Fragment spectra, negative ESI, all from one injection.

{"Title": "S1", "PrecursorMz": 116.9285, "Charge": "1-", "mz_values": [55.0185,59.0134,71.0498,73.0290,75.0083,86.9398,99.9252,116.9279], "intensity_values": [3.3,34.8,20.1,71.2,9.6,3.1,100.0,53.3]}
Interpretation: Unassigned. The spectrum may be mixed. Eluted at 9.7 min. Energy setting: 35.

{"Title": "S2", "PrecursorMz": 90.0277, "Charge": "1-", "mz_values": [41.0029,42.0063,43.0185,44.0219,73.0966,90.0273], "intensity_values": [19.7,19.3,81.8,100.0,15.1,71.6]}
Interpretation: The ion is C3H5O3-. What was isolated is the M+1 isotope of that ion. Eluted at 9.7 min. Energy setting: 35.

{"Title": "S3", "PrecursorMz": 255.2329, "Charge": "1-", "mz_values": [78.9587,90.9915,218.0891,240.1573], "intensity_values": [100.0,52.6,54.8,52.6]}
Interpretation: Ion formula probably C16H31O2-. Much of the strong signal is not assigned to this ion. Eluted at 9.7 min. Energy setting: 35.

{"Title": "S4", "PrecursorMz": 171.1027, "Charge": "1-", "mz_values": [41.0029,41.9981,43.0186,57.0343,59.0134,75.0084,89.0239,127.0759,127.1123,171.1022], "intensity_values": [18.1,29.3,21.0,14.4,47.0,30.7,100.0,54.1,18.6,37.5], "annotation": ["C2HO-","","C2H3O-","C3H5O-","C2H3O2-","C2H3O3-","C3H5O3-","C7H11O2-","C8H15O-","C9H15O3- precursor"]}
Interpretation: [M-H]- of C9H16O3; best candidate, uncertain: 3-Hexenyl lactate, CCC=CCCOC(=O)C(C)O. Confidence 0.70. Eluted at 9.7 min. Energy setting: 35.
Structure candidates for C9H16O3 [M-H]-, most likely first: 0.70 3-Hexenyl lactate, CCC=CCCOC(=O)C(C)O | 0.30 something else

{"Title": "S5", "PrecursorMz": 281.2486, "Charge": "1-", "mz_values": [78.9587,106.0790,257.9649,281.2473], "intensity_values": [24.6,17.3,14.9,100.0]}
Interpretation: Ion formula probably C18H33O2-. Eluted at 9.7 min. Energy setting: 35.

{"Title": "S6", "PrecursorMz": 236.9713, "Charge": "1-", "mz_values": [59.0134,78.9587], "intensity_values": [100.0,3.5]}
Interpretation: Likely inorganic or metal-containing ion. This scan alone may not settle the call. Confidence 0.78. Eluted at 9.7 min. Energy setting: 35.

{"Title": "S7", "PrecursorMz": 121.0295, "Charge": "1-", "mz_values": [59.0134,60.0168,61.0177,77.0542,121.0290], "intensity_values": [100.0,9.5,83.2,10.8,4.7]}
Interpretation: Likely formula C7H6O2 ([M-H]-, ion C7H5O2-). Eluted at 9.7 min. Energy setting: 35.

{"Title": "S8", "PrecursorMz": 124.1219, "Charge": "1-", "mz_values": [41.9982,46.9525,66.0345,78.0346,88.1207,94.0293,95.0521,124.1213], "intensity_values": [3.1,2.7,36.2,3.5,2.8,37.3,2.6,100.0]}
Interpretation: Not annotated. Eluted at 9.7 min. Energy setting: 35.

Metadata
Organism or sample type: Homo sapiens
MS platform: Thermo Orbitrap Fusion Lumos Tribrid
Sample: time: day 28 after CAR T infusion; method: HILIC negative; clinical group: leukemia, short-term responder to CD19 CAR T therapy; treatment: CD19 CAR T cell therapy; material: bone marrow serum; sample source: Bone marrow serum
Project: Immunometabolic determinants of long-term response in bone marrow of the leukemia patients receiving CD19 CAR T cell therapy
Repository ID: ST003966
